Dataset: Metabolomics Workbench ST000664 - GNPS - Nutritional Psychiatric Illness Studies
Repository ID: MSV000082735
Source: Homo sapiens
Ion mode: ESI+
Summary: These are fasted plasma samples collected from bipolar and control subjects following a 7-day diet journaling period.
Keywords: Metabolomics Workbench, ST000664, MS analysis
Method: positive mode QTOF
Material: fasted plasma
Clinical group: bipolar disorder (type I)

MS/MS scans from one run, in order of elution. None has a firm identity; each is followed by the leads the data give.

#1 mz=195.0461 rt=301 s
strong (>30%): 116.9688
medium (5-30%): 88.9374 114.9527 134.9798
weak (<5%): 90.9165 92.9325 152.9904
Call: Likely inorganic or metal-containing ion. (p = 0.80)

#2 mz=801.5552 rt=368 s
strong (>30%): 219.1747 [C15H23O+] 801.5535 [precursor]
medium (5-30%): 184.0735 784.5253 [C48H70N3O6+ (loss of NH3)]
weak (<5%): 203.1430 478.3296 502.3256 599.4973 728.4662 742.4957 782.5688 798.9820 799.0614
Call: Best ion formula, uncertain: C48H73N4O6+. (p = 0.64).
Ranked candidates for C48H69N3O6 [M+NH4]+: Irganox 3114, CC(C)(C)c1cc(Cn2c(=O)n(Cc3cc(C(C)(C)C)c(O)c(C(C)(C)C)c3)c(=O)n(Cc3cc(C(C)(C)C)c(O)c(C(C)(C)C)c3)c2=O)cc(C(C)(C)C)c1O (0.30); none of these (0.70)

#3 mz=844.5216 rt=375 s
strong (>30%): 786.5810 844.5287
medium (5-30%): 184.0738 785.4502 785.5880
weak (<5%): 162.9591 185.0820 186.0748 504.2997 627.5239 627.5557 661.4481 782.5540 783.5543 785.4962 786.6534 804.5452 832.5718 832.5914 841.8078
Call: Best ion formula, uncertain: C46H80KNO8P+. Another ion of the same compound would help confirm this.

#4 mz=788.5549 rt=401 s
strong (>30%): 184.0741 729.4824 [C41H71NaO7P+ (loss of C3H9N)]
medium (5-30%): 185.0769 186.0788 187.0827 605.4887 772.5903 773.5939 774.5861 775.5950 784.5816 785.5891 786.5834
Call: Likely the lipid PC O-36:5 (C44H80NO7P, [M+Na]+). Another ion of the same compound would help confirm this. (p = 0.78)

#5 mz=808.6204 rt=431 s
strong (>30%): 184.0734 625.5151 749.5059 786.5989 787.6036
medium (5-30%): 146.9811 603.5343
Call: Best ion formula, uncertain: C45H88NNaO7P+. Another ion of the same compound would help confirm this.

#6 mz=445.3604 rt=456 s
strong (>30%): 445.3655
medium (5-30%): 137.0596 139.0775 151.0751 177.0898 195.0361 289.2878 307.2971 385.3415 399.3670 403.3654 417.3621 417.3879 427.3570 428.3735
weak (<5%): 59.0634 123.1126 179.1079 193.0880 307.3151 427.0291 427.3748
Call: Losses from the precursor: C2H4O2 to 385.3415.

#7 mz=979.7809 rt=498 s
strong (>30%): 282.2792 [C18H36NO+] 583.5015 962.7510 979.7745 [precursor]
medium (5-30%): 184.0708 722.5085 [C41H73NO7P+] 785.5547 785.5969 [C44H84NO8P+•] 785.6398 814.5215 837.6917 839.6917 [C50H96O7P+ (loss of C7H12N2O)] 919.6649 921.7207
weak (<5%): 195.0344 254.2450 823.6541 837.6580 838.6927 839.6647 919.7103 [C55H100O8P+ (loss of C2H8N2)] 921.6788
Call: Best ion formula, uncertain: C57H108N2O8P+. Likely class: Glycerophospholipids. (p = 0.79)

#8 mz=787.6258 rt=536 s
strong (>30%): 184.0729 [C5H15NO4P+]
medium (5-30%): 185.0759
weak (<5%): 124.9994 769.6544 785.0803 785.1218
Call: Best ion formula, uncertain: C44H88N2O7P+. (p = 0.58)

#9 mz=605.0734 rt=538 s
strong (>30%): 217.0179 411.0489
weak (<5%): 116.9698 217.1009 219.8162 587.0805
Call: Tentative formulas, best first: C26H21O17+, score 0.25.

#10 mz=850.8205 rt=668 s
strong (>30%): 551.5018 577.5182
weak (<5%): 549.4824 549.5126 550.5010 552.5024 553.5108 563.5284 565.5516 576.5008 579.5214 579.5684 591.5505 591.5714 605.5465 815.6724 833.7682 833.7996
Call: Best ion formula, uncertain: C54H108NO5+.

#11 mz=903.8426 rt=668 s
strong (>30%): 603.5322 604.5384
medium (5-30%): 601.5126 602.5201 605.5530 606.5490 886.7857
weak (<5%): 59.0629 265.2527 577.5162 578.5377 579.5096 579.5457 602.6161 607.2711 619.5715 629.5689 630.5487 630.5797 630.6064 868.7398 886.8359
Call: Best ion formula, uncertain: C58H111O6+. Another ion of the same compound would help confirm this.

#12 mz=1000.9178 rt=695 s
strong (>30%): 1000.9212 [precursor]
medium (5-30%): 601.5176 [C39H69O4+] 701.6428 [C46H85O4+] 703.6617 [C46H87O4+]
weak (<5%): 265.2533 439.4240 573.4937 575.4948 [C36H65NO4+•] 577.5220 [C37H69O4+] 603.5275 603.5564 [C36H75O6+] 605.5526 [C39H73O4+] 673.6119 [C44H81O4+] 675.6060 677.6486 [C44H85O4+] 699.6342 [C46H83O4+] 715.6658 [C47H87O4+] 727.6530 [C47H85NO4+•] 729.6949 [C45H93O6+] 806.5691 983.8741 983.9047 [C64H119O6+ (loss of NH3)]
Call: Ion C64H122NO6+, likely [M+NH4]+ of C64H118O6; structure open. A better scan would help confirm this. (p = 0.87)

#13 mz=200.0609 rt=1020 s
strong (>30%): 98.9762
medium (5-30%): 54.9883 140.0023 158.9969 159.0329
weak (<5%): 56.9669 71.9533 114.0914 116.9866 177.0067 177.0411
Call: Likely calcium adduct ion: CaC7H14NO3+. (p = 0.58)

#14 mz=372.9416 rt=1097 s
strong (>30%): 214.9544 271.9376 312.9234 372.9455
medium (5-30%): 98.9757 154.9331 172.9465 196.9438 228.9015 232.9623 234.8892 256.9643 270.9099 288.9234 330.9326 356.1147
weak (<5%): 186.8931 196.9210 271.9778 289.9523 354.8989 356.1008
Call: Losses from the precursor: C2H2O to 330.9326, C2H4O2 to 312.9234.

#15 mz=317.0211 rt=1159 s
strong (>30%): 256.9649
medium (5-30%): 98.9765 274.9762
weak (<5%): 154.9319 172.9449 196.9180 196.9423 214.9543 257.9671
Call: Likely inorganic or metal-containing ion. (p = 0.80)
